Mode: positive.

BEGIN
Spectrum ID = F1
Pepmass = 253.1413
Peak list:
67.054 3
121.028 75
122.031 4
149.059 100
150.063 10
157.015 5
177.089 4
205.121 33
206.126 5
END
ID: Ion formula C12H22NaO4+; adduct and structure open. This ion alone may not settle the call. It comes off at 4.8 min.

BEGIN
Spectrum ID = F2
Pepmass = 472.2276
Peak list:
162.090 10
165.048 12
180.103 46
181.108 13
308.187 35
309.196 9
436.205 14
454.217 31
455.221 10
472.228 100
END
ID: Neutral losses: H2O to 454.217, 2 H2O to 436.205. It comes off at 5.0 min.

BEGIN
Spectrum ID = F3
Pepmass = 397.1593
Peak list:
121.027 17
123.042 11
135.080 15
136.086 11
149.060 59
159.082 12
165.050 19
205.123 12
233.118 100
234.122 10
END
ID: Ion formula probably C22H25N2O3S+. It comes off at 5.2 min.
Fragment ions: 233.118 = C14H17O3+ | 205.123 = C13H17O2+ | 149.060 = C9H9O2+ | 135.080 = C9H11O+

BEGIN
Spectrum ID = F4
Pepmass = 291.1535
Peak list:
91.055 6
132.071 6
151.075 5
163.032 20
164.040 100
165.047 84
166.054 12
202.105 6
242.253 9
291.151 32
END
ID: Ranked ion formulas (unconfirmed): C16H23N2OS+, score 0.17. Small ions: 91.055 C7H7+. It comes off at 5.4 min.

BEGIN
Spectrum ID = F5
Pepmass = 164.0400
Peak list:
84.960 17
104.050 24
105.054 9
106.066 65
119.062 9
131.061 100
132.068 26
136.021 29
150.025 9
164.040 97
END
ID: Small ions: 131.061 C8H7N2+, 104.050 C7H6N+. It comes off at 5.7 min.

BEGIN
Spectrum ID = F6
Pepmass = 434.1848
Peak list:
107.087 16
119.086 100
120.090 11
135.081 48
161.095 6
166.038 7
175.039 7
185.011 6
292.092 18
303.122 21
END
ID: Small ions: 135.081 C9H11O+, 119.086 C9H11+, 107.087 C8H11+. It comes off at 5.8 min.

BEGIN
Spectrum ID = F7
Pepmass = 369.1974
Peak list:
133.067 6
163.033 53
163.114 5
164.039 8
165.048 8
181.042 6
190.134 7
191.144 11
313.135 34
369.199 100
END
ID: Ion formula probably C22H29N2OS+. It comes off at 6.0 min.
Fragment ions: 369.199 = C22H29N2OS+ (precursor) | 191.144 = C13H19O+ | 165.048 = C8H9N2S+ | 164.039 = C8H8N2S+• | 163.033 = C8H7N2S+

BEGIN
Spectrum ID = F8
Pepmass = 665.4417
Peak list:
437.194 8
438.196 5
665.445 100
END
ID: Ion formula probably C39H58FN4O4+. A better scan would help confirm this. It comes off at 6.0 min.

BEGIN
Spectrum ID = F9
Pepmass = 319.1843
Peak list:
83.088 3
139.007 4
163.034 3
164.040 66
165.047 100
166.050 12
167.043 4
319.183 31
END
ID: Ranked ion formulas (unconfirmed): C18H27N2OS+, score 0.25. It comes off at 6.3 min.

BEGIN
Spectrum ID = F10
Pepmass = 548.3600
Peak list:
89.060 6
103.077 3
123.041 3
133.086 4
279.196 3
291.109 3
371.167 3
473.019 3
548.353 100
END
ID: Ion formula probably C24H55NO10P+. A better scan would help confirm this. It comes off at 6.8 min.
Candidates for C24H51O10P [M+NH4]+, with the chance of each: 0.33 tris[2-(2-butoxyethoxy)ethyl] phosphate, CCCCOCCOCCOP(=O)(OCCOCCOCCCC)OCCOCCOCCCC | 0.67 something else
Fragment ions: 548.353 = C24H55NO10P+ (precursor) | 279.196 = C17H27O3+ | 133.086 = C6H13O3+ | 103.077 = C5H11O2+ | 89.060 = C4H9O2+

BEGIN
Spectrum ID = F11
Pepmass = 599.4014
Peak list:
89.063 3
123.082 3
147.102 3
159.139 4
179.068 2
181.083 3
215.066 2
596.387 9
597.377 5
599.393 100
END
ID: Small ions: 159.139 C9H19O2+, 147.102 C7H15O3+. It comes off at 7.0 min.

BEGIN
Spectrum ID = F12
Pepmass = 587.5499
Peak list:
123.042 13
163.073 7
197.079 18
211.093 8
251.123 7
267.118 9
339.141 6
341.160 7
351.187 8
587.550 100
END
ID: Ion formula probably C36H72N2NaO2+. This ion alone may not settle the call. It comes off at 9.0 min.

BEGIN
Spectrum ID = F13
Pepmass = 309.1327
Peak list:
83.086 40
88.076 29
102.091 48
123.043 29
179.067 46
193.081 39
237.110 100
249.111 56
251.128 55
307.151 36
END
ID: Neutral losses: C2H4O2 to 249.111. Small ions: 88.076 C4H10NO+, 83.086 C6H11+. It comes off at 9.1 min.

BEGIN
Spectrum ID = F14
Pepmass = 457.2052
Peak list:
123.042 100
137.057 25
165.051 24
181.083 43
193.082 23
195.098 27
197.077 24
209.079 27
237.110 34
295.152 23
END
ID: Neutral losses: C6H10O5 to 295.152. It comes off at 11.8 min.

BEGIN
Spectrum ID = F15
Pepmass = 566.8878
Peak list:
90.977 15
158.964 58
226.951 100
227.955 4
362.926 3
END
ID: Likely inorganic or metal-containing ion. It comes off at 12.2 min.

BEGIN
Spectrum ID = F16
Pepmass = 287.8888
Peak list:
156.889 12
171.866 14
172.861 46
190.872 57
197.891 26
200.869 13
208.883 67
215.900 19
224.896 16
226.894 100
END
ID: Likely inorganic or metal-containing ion. It comes off at 12.3 min.

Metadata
Source: Ceratotherium simum simum
Instrument: maXis
Preparation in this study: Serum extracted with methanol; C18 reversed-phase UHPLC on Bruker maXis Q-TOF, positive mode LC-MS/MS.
Material: serum
Treatment: undigested
Extract: methanol
Dataset: SD Zoo - Rhino serum - 2020
